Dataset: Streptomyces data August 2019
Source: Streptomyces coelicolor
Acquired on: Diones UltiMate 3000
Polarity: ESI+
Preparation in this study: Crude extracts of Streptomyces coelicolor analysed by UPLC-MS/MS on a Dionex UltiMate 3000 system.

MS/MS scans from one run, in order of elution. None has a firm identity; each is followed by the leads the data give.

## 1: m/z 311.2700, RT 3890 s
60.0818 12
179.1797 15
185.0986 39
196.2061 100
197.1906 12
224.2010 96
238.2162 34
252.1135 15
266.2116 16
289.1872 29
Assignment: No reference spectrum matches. No confident formula. Mass differences fit C2H7N to 266.2116. Small ions: 60.0818 C3H10N+.

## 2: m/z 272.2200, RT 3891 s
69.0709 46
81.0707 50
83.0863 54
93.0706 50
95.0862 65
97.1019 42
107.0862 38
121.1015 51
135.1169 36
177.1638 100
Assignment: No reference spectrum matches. No confident formula. Small ions: 69.0709 C5H9+.

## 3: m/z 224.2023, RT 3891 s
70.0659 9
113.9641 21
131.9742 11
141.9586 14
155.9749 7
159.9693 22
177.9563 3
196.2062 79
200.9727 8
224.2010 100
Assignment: Composition C14H26NO+; not identified further. This scan alone may not settle the call.
Peak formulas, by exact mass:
- 70.0659 = C4H8N+ (loss of C10H18O)
- 196.2062 = C13H26N+ (loss of CO)
- 224.2010 = C14H26NO+ precursor

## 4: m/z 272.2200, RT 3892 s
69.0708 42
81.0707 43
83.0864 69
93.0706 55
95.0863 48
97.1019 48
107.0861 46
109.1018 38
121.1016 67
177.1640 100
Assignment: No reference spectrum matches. No confident formula. Small ions: 69.0708 C5H9+.

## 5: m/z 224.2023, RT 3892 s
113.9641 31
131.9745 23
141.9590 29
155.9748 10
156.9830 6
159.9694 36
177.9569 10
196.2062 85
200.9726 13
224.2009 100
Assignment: Composition C14H26NO+; not identified further. This scan alone may not settle the call.

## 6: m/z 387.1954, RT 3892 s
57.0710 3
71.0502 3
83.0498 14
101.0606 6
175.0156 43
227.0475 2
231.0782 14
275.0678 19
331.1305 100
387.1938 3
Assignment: Tentative composition C21H27N2O5+.
Peak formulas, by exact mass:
- 83.0498 = C5H7O+
- 101.0606 = C5H9O2+
- 231.0782 = C12H11N2O3+ (loss of C9H16O2)
- 275.0678 = C13H11N2O5+ (loss of C8H16)
- 331.1305 = C17H19N2O5+ (loss of C4H8)
- 387.1938 = C21H27N2O5+ precursor

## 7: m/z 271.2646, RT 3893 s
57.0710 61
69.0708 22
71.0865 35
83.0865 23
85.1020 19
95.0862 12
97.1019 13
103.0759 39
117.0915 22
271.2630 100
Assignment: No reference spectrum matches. No confident formula. Small ions: 117.0915 C6H13O2+, 103.0759 C5H11O2+, 97.1019 C7H13+, 85.1020 C6H13+, 83.0865 C6H11+, 71.0865 C5H11+, 69.0708 C5H9+.

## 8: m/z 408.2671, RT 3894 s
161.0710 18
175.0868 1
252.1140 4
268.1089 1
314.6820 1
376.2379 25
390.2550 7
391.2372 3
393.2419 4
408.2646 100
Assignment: Ion C25H34N3O2+, likely [M+H]+ of C25H33N3O2; structure open.
Peak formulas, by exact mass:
- 161.0710 = C9H9N2O+
- 175.0868 = C10H11N2O+
- 252.1140 = C15H14N3O+ (loss of C10H20O)
- 268.1089 = C15H14N3O2+ (loss of C10H20)
- 390.2550 = C25H32N3O+ (loss of H2O)
- 393.2419 = C24H31N3O2+•
- 408.2646 = C25H34N3O2+ precursor
Ranked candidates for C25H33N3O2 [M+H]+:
- 0.21 Premarineosin A, COC1=CC(c2ccc[nH]2)=NC12OC(C)CC1CCCCCCCc3ccc([nH]3)C12
- 0.06 COC1=CC(c2ccc[nH]2)=NC1=Cc1ccc(CCCCCCCCCC(C)=O)[nH]1
- 0.03 CCCCC1CCCCC(O)Cc2cc1c(C=C1N=C(c3ccc[nH]3)C=C1OC)[nH]2 (in silico)
- 0.70 something else

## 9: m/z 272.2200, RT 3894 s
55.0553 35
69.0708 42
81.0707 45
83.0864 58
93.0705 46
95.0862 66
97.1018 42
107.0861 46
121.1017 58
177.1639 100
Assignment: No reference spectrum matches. No confident formula. Small ions: 69.0708 C5H9+.

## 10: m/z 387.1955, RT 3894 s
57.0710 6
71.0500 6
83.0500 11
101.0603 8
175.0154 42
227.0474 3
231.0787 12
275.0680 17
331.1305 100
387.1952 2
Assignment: Tentative composition C21H27N2O5+.
Peak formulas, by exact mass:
- 57.0710 = C4H9+
- 71.0500 = C4H7O+
- 83.0500 = C5H7O+
- 101.0603 = C5H9O2+
- 231.0787 = C12H11N2O3+ (loss of C9H16O2)
- 275.0680 = C13H11N2O5+ (loss of C8H16)
- 331.1305 = C17H19N2O5+ (loss of C4H8)
- 387.1952 = C21H27N2O5+ precursor

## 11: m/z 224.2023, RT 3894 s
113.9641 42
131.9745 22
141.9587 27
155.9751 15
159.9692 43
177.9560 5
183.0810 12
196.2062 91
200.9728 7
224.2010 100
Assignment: Reads as inorganic or metal-containing ion.

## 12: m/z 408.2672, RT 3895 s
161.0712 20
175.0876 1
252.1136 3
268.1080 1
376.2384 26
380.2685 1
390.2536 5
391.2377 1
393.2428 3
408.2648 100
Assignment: Ion C25H34N3O2+, likely [M+H]+ of C25H33N3O2; structure open.

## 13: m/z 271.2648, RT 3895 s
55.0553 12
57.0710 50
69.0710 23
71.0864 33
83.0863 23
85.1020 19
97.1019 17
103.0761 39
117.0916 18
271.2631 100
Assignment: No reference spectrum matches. No confident formula. Small ions: 117.0916 C6H13O2+, 103.0761 C5H11O2+, 97.1019 C7H13+, 85.1020 C6H13+, 83.0863 C6H11+, 71.0864 C5H11+, 69.0710 C5H9+.

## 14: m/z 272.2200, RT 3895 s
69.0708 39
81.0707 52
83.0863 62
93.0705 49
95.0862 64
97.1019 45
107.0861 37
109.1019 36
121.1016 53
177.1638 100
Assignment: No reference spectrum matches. No confident formula. Small ions: 69.0708 C5H9+.

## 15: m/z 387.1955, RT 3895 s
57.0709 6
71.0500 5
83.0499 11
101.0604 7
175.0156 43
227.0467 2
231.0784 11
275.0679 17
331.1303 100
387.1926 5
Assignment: Tentative composition C21H27N2O5+.
Peak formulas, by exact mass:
- 57.0709 = C4H9+
- 71.0500 = C4H7O+
- 83.0499 = C5H7O+
- 101.0604 = C5H9O2+
- 231.0784 = C12H11N2O3+ (loss of C9H16O2)
- 275.0679 = C13H11N2O5+ (loss of C8H16)
- 331.1303 = C17H19N2O5+ (loss of C4H8)
- 387.1926 = C21H27N2O5+ precursor

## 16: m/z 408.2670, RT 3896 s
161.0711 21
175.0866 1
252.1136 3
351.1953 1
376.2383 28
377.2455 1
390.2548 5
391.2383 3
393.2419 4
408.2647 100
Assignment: Ion C25H34N3O2+, likely [M+H]+ of C25H33N3O2; structure open.
Peak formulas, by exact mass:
- 161.0711 = C9H9N2O+
- 252.1136 = C15H14N3O+ (loss of C10H20O)
- 390.2548 = C25H32N3O+ (loss of H2O)
- 393.2419 = C24H31N3O2+•
- 408.2647 = C25H34N3O2+ precursor
Ranked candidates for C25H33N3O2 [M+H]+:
- 0.21 Premarineosin A, COC1=CC(c2ccc[nH]2)=NC12OC(C)CC1CCCCCCCc3ccc([nH]3)C12
- 0.06 COC1=CC(c2ccc[nH]2)=NC1=Cc1ccc(CCCCCCCCCC(C)=O)[nH]1
- 0.03 CCCCC1CCCCC(O)Cc2cc1c(C=C1N=C(c3ccc[nH]3)C=C1OC)[nH]2 (in silico)
- 0.70 something else

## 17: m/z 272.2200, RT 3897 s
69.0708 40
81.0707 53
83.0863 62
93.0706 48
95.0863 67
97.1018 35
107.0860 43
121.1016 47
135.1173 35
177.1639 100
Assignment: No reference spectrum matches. No confident formula. Small ions: 69.0708 C5H9+.

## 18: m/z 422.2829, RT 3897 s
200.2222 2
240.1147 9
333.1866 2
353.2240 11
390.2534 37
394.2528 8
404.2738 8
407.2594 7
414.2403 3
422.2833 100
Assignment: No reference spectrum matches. No confident formula. Mass differences fit H2O to 404.2738, C2H4 to 394.2528.

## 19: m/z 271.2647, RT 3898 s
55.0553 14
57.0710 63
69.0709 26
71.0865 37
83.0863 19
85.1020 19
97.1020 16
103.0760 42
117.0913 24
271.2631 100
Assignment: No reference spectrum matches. No confident formula. Small ions: 103.0760 C5H11O2+, 97.1020 C7H13+, 85.1020 C6H13+, 83.0863 C6H11+, 71.0865 C5H11+, 69.0709 C5H9+.

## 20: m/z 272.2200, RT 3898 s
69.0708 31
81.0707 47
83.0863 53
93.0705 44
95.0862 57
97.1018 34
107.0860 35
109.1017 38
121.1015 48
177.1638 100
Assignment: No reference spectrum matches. No confident formula. Small ions: 69.0708 C5H9+.

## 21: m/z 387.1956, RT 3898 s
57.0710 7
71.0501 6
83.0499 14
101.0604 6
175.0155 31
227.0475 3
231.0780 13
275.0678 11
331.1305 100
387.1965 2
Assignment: Tentative composition C21H27N2O5+.
Peak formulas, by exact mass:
- 57.0710 = C4H9+
- 71.0501 = C4H7O+
- 83.0499 = C5H7O+
- 101.0604 = C5H9O2+
- 231.0780 = C12H11N2O3+ (loss of C9H16O2)
- 275.0678 = C13H11N2O5+ (loss of C8H16)
- 331.1305 = C17H19N2O5+ (loss of C4H8)
- 387.1965 = C21H27N2O5+ precursor

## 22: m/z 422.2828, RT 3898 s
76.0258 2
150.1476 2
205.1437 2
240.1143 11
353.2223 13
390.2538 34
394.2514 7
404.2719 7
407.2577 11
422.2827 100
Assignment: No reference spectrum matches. No confident formula. Mass differences fit H2O to 404.2719, C2H4 to 394.2514.

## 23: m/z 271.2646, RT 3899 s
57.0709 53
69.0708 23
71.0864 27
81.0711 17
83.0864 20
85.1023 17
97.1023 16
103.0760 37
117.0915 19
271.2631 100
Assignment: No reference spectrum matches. No confident formula. Small ions: 117.0915 C6H13O2+, 103.0760 C5H11O2+, 97.1023 C7H13+, 85.1023 C6H13+, 83.0864 C6H11+, 71.0864 C5H11+, 69.0708 C5H9+.

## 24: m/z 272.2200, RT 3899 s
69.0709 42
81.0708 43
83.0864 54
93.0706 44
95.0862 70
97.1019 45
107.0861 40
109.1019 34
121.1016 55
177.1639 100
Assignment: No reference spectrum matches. No confident formula. Small ions: 69.0709 C5H9+.

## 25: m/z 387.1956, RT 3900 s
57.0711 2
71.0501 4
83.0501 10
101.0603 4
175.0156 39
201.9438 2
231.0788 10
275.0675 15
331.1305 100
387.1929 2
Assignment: Tentative composition C21H27N2O5+.
Peak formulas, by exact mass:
- 83.0501 = C5H7O+
- 231.0788 = C12H11N2O3+ (loss of C9H16O2)
- 275.0675 = C13H11N2O5+ (loss of C8H16)
- 331.1305 = C17H19N2O5+ (loss of C4H8)
- 387.1929 = C21H27N2O5+ precursor

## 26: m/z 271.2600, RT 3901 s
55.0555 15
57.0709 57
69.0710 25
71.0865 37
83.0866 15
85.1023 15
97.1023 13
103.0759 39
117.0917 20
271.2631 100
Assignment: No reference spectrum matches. No confident formula. Small ions: 71.0865 C5H11+.

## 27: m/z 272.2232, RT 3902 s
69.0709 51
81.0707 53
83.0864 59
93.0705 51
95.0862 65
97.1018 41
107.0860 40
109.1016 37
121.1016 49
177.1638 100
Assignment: Ion C15H30NO3+, likely [M+NH4]+ of C15H26O3; structure open.
Peak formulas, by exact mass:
- 69.0709 = C5H9+
- 81.0707 = C6H9+ (loss of C9H21NO3)
- 83.0864 = C6H11+ (loss of C9H19NO3)
- 93.0705 = C7H9+ (loss of C8H21NO3)
- 95.0862 = C7H11+ (loss of C8H19NO3)
- 97.1018 = C7H13+ (loss of C8H17NO3)
- 107.0860 = C8H11+ (loss of C7H19NO3)
- 109.1016 = C8H13+ (loss of C7H17NO3)
- 121.1016 = C9H13+ (loss of C6H17NO3)

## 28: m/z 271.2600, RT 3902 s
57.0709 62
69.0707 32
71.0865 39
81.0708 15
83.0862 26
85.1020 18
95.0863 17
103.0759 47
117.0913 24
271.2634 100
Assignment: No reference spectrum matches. No confident formula. Small ions: 71.0865 C5H11+, 69.0707 C5H9+.

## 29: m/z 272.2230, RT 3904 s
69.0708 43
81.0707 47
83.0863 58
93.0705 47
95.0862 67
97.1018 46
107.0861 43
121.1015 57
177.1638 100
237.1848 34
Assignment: Ion C15H30NO3+, likely [M+NH4]+ of C15H26O3; structure open.
Peak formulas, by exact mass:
- 69.0708 = C5H9+
- 81.0707 = C6H9+ (loss of C9H21NO3)
- 83.0863 = C6H11+ (loss of C9H19NO3)
- 93.0705 = C7H9+ (loss of C8H21NO3)
- 95.0862 = C7H11+ (loss of C8H19NO3)
- 97.1018 = C7H13+ (loss of C8H17NO3)
- 107.0861 = C8H11+ (loss of C7H19NO3)
- 121.1015 = C9H13+ (loss of C6H17NO3)

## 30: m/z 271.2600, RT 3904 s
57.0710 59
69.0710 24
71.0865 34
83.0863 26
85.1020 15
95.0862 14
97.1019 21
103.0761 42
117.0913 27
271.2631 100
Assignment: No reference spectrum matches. No confident formula. Small ions: 71.0865 C5H11+, 69.0710 C5H9+.

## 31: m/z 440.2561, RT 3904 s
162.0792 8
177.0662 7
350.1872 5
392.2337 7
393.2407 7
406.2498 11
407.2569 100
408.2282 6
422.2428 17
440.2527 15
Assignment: Tentative composition C25H34N3O4+. This spectrum alone may not be enough to confirm it.

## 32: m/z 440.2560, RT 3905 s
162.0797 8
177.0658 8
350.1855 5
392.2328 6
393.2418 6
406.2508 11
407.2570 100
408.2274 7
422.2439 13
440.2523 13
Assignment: Tentative composition C25H34N3O4+. This spectrum alone may not be enough to confirm it.

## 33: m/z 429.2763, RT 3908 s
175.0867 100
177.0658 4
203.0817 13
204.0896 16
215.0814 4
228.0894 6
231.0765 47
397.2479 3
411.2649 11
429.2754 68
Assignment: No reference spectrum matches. Candidate ion formulas, none certain: C21H43NaO5P+ (88% of fragment height).

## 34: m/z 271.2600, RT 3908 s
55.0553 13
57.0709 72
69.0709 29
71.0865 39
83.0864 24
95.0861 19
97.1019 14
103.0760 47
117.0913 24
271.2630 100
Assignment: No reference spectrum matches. No confident formula. Small ions: 71.0865 C5H11+, 69.0709 C5H9+.
